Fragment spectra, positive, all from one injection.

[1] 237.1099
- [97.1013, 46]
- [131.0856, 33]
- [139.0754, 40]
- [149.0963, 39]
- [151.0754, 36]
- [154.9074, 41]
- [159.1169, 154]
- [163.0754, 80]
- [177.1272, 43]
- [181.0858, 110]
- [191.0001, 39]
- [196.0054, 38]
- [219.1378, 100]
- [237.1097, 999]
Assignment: The ion is C11H18NaO4+. This ion alone may not settle the call. (p = 0.98). RT = 506 s.
Peak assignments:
- 97.1013: C7H13+
- 131.0856: C10H11+
- 139.0754: C8H11O2+
- 149.0963: C10H13O+
- 151.0754: C9H11O2+
- 163.0754: C10H11O2+
- 181.0858: C10H13O3+
- 237.1097: C11H18NaO4+ (precursor)

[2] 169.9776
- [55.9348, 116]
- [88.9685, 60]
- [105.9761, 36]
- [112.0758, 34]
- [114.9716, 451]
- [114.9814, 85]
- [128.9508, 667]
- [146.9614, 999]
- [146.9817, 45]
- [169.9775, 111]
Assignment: Likely inorganic or metal-containing ion. (p = 0.80). RT = 509 s

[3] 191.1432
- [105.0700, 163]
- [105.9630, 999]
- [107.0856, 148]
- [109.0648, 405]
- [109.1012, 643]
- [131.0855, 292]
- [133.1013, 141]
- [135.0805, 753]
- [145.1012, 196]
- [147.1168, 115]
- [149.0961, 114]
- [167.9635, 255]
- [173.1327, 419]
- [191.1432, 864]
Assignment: C13H19O+; most likely C13H18O as [M+H]+. No structure assigned. (p = 0.81). RT = 524 s.
Ranked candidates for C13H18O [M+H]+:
- Damascenone, CC=CC(=O)C1=C(C)C=CCC1(C)C 0.24
- 4-[(E)-but-2-enylidene]-3,5,5-trimethylcyclohex-2-en-1-one, CC=CC=C1C(C)=CC(=O)CC1(C)C 0.19
- 1,5,9-trimethylbicyclo[4.3.1]deca-4,8-dien-3-one, CC1=CC(=O)CC2(C)CC1CC=C2C 0.06
- 4,8,8a-trimethyl-1,4a,5,6-tetrahydronaphthalen-2-one, CC1=CC(=O)CC2(C)C(C)=CCCC12 0.05
- something else 0.46
Peak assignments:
- 105.0700: C8H9+
- 107.0856: C8H11+
- 109.0648: C7H9O+
- 109.1012: C8H13+
- 131.0855: C10H11+
- 133.1013: C10H13+
- 135.0805: C9H11O+
- 145.1012: C11H13+
- 147.1168: C11H15+
- 149.0961: C10H13O+
- 173.1327: C13H17+
- 191.1432: C13H19O+ (precursor)

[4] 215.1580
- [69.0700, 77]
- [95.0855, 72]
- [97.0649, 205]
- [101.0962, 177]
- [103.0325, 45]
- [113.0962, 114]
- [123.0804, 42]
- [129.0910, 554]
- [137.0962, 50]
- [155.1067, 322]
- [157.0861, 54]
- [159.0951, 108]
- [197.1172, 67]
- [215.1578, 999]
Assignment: Tentative composition C11H23N2S+. The call may need more than this one scan. Much of the strong signal is not assigned to this ion. RT = 525 s

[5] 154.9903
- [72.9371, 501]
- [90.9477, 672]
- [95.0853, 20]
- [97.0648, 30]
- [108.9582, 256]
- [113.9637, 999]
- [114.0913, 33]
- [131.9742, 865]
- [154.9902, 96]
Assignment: Likely inorganic or metal-containing ion. (p = 0.80). RT = 530 s

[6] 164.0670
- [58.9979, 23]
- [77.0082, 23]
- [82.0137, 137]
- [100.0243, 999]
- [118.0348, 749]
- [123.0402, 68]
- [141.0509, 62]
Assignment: Reads as magnesium adduct ion (MgC6H10N3O+). (p = 0.56). RT = 538 s

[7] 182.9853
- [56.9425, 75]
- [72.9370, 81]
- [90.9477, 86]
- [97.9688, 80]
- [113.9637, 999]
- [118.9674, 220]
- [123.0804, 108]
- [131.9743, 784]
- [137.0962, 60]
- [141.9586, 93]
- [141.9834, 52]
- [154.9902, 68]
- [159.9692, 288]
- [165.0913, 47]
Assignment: Likely inorganic or metal-containing ion. (p = 0.80). RT = 543 s

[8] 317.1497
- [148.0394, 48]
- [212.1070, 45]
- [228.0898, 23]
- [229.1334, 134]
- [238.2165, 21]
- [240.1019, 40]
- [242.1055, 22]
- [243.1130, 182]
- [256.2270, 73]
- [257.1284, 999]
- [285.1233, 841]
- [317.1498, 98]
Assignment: C17H21N2O4+; most likely C17H20N2O4 as [M+H]+. No structure assigned. (p = 0.83). RT = 545 s.
Peak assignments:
- 148.0394: C8H6NO2+
- 212.1070: C14H14NO+
- 229.1334: C14H17N2O+
- 240.1019: C15H14NO2+
- 243.1130: C14H15N2O2+
- 257.1284: C15H17N2O2+
- 285.1233: C16H17N2O3+
- 317.1498: C17H21N2O4+ (precursor)

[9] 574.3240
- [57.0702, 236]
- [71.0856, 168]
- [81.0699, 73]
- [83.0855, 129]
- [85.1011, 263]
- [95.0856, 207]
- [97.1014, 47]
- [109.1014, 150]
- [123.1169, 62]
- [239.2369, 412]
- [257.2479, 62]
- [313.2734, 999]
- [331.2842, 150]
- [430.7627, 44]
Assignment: A weak lead: SQMG 16:0, C25H48O11S, [M+NH4]+. (p = 0.67). RT = 553 s.
Peak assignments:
- 57.0702: C4H9+
- 71.0856: C5H11+
- 81.0699: C6H9+
- 83.0855: C6H11+
- 85.1011: C6H13+
- 95.0856: C7H11+
- 97.1014: C7H13+
- 109.1014: C8H13+
- 123.1169: C9H15+
- 239.2369: C16H31O+
- 257.2479: C16H33O2+
- 313.2734: C19H37O3+
- 331.2842: C19H39O4+

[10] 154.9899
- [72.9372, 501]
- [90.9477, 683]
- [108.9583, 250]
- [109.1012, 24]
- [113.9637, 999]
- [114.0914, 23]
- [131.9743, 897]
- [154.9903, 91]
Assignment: Likely inorganic or metal-containing ion. (p = 0.80). RT = 558 s

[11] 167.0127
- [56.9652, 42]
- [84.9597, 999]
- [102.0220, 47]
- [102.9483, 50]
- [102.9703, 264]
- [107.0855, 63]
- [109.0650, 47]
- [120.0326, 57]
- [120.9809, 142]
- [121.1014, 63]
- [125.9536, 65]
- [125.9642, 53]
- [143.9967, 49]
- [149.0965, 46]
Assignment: Likely inorganic or metal-containing ion. (p = 0.80). RT = 566 s

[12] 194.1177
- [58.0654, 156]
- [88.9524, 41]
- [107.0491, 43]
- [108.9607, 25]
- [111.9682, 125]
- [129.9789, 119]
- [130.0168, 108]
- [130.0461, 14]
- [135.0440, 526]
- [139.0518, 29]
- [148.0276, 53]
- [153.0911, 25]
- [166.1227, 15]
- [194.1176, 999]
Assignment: Tentative composition C11H16NO2+. The call may need more than this one scan. (p = 0.84). RT = 575 s.
Ranked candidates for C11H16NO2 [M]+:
- (4-carboxyphenyl)methyl-trimethylazanium, C[N+](C)(C)Cc1ccc(C(=O)O)cc1 0.41
- (3-carboxyphenyl)methyl-trimethylazanium, C[N+](C)(C)Cc1cccc(C(=O)O)c1 0.04
- something else 0.55
Peak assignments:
- 58.0654: C3H8N+
- 107.0491: C7H7O+
- 135.0440: C8H7O2+
- 153.0911: C9H13O2+
- 194.1176: C11H16NO2+ (precursor)

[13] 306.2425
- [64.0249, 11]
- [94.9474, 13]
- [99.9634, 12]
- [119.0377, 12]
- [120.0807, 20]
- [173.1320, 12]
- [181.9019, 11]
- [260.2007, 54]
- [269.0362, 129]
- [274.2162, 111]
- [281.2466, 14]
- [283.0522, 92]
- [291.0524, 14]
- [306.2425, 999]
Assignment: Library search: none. No formula scored well. Mass differences fit CH4O to 274.2162, C2H6O to 260.2007. By mass alone: 173.1320 C13H17+, 120.0807 C8H10N+. RT = 576 s

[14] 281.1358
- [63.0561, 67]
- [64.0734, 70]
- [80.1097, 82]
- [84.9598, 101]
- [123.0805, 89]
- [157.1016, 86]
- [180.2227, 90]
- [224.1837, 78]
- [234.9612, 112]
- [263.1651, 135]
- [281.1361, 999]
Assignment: Tentative composition C13H22NaO5+. This ion alone may not settle the call. RT = 583 s

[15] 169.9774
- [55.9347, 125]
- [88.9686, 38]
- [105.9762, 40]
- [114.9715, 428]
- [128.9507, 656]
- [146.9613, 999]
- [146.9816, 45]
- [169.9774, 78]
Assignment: Likely inorganic or metal-containing ion. (p = 0.80). RT = 585 s

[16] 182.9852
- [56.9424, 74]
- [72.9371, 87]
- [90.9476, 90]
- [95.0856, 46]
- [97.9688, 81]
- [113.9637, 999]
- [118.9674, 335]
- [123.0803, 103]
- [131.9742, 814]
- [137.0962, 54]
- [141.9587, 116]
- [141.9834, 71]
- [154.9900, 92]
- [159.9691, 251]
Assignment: Likely inorganic or metal-containing ion. (p = 0.80). RT = 589 s

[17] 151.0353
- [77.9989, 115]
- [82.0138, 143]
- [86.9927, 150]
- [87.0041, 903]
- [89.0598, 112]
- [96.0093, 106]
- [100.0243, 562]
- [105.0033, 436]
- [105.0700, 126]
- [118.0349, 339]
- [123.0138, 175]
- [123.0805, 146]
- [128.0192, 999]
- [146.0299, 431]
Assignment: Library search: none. No formula scored well. RT = 596 s

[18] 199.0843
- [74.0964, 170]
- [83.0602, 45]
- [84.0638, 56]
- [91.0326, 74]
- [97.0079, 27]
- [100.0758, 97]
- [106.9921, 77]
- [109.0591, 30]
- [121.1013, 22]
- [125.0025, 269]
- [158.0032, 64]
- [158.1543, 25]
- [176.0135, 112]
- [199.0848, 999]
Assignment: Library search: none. No formula scored well. By mass alone: 100.0758 C5H10NO+, 83.0602 C4H7N2+, 74.0964 C4H12N+. RT = 598 s

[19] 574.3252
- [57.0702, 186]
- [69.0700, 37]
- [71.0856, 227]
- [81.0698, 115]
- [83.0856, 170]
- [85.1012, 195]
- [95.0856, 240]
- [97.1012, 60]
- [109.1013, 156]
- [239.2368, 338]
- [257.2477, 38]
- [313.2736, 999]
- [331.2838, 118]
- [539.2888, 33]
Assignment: A weak lead: SQMG 16:0, C25H48O11S, [M+NH4]+. (p = 0.58). RT = 604 s.
Peak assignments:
- 57.0702: C4H9+
- 71.0856: C5H11+
- 81.0698: C6H9+
- 83.0856: C6H11+
- 85.1012: C6H13+
- 95.0856: C7H11+
- 97.1012: C7H13+
- 109.1013: C8H13+
- 239.2368: C16H31O+
- 313.2736: C19H37O3+
- 331.2838: C19H39O4+

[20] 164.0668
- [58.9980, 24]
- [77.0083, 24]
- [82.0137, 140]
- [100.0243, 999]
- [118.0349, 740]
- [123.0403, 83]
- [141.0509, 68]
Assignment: Reads as magnesium adduct ion (MgC6H10N3O+). (p = 0.56). RT = 605 s

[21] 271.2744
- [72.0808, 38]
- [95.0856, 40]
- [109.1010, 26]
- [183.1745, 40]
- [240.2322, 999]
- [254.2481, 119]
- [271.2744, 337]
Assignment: C16H35N2O+; most likely C16H34N2O as [M+H]+. No structure assigned. (p = 0.98). RT = 609 s.
Ranked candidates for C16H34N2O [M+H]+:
- N-[3-(methylamino)propyl]dodecanamide, CCCCCCCCCCCC(=O)NCCCNC 0.30
- N-(3-aminopropyl)-N-methyldodecanamide, CCCCCCCCCCCC(=O)N(C)CCCN 0.07
- something else 0.63
Peak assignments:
- 95.0856: C7H11+
- 183.1745: C12H23O+
- 240.2322: C15H30NO+
- 254.2481: C16H32NO+
- 271.2744: C16H35N2O+ (precursor)

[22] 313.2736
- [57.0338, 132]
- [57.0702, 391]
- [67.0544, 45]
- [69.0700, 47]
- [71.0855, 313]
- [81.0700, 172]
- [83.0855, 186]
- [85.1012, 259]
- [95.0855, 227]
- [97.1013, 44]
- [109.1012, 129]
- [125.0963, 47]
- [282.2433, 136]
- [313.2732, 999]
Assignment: Probably MG 16:0, C19H38O4, as [M+H-H2O]+. (p = 0.89). RT = 610 s.
Peak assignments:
- 57.0338: C3H5O+
- 57.0702: C4H9+
- 67.0544: C5H7+
- 69.0700: C5H9+
- 71.0855: C5H11+
- 81.0700: C6H9+
- 83.0855: C6H11+
- 85.1012: C6H13+
- 95.0855: C7H11+
- 97.1013: C7H13+
- 109.1012: C8H13+
- 125.0963: C8H13O+
- 313.2732: C19H37O3+ (precursor)

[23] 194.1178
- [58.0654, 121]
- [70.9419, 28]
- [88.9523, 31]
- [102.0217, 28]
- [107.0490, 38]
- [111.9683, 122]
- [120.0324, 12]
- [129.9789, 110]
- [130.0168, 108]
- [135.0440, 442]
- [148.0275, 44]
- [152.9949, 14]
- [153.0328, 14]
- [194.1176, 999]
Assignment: Tentative composition C11H16NO2+. The call may need more than this one scan. (p = 0.84). RT = 610 s.
Ranked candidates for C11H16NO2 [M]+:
- (4-carboxyphenyl)methyl-trimethylazanium, C[N+](C)(C)Cc1ccc(C(=O)O)cc1 0.41
- (3-carboxyphenyl)methyl-trimethylazanium, C[N+](C)(C)Cc1cccc(C(=O)O)c1 0.04
- something else 0.55
Peak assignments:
- 58.0654: C3H8N+
- 107.0490: C7H7O+
- 135.0440: C8H7O2+
- 194.1176: C11H16NO2+ (precursor)

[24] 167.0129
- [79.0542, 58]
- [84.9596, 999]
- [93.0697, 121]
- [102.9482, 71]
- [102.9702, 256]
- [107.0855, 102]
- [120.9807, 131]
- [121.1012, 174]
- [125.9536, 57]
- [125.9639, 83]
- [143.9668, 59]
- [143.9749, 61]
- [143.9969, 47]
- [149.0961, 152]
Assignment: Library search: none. No formula scored well. RT = 612 s

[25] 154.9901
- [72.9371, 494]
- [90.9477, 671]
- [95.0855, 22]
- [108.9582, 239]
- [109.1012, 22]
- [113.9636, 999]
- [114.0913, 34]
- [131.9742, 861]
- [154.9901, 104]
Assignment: Likely inorganic or metal-containing ion. (p = 0.80). RT = 633 s

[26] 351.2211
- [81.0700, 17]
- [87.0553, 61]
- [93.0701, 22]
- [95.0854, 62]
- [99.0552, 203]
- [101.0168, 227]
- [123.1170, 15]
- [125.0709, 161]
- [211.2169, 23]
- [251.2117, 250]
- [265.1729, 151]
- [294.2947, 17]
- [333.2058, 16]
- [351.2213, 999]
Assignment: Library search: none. Formula candidates: C18H31N4OS+ (score 0.26, explains 86%). By mass alone: 125.0709 C6H9N2O+, 123.1170 C9H15+, 99.0552 C4H7N2O+, 95.0854 C7H11+, 93.0701 C7H9+, 87.0553 C3H7N2O+, 81.0700 C6H9+. RT = 638 s

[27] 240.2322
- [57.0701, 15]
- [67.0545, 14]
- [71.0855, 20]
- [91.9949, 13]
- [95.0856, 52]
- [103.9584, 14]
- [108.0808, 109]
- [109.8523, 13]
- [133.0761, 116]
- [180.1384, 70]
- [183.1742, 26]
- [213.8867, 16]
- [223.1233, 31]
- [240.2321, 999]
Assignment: Tentative composition C15H30NO+. The call may need more than this one scan. RT = 639 s

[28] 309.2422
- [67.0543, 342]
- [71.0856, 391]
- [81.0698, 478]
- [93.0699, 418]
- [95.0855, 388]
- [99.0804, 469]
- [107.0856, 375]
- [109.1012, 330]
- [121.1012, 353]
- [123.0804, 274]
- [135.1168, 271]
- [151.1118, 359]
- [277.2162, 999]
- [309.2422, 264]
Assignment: Probably FA 18:3;O methyl ester, C19H32O3, as [M+H]+. (p = 0.73). RT = 644 s.
Peak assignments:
- 67.0543: C5H7+
- 71.0856: C5H11+
- 81.0698: C6H9+
- 93.0699: C7H9+
- 95.0855: C7H11+
- 99.0804: C6H11O+
- 107.0856: C8H11+
- 109.1012: C8H13+
- 121.1012: C9H13+
- 123.0804: C8H11O+
- 135.1168: C10H15+
- 151.1118: C10H15O+
- 277.2162: C18H29O2+
- 309.2422: C19H33O3+ (precursor)

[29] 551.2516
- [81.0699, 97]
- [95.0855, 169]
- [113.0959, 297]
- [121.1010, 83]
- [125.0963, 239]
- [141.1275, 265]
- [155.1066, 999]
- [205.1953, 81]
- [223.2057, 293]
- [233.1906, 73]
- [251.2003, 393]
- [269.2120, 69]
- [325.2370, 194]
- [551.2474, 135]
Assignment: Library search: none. Formula candidates: C28H39O11+ (score 0.15, explains 94%). By mass alone: 155.1066 C9H15O2+, 141.1275 C9H17O+, 125.0963 C8H13O+, 121.1010 C9H13+, 95.0855 C7H11+, 81.0699 C6H9+. RT = 644 s

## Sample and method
Listed for the study as a whole: Synechococcus, environmental samples
Instrument: Q Exactive
Study design: Interlaboratory comparison of LC-MS/MS profiling of marine dissolved organic matter and algal extracts. Samples from one lab were run in positive mode with replicate injections.
Preparation in this study: Positive mode LC-MS/MS on a Q Exactive; marine dissolved organic matter and algal extracts.
Run details: method: positive mode MS/MS, Q Exactive
Dataset: DOM Interlab-LCMS 2021 - lab22
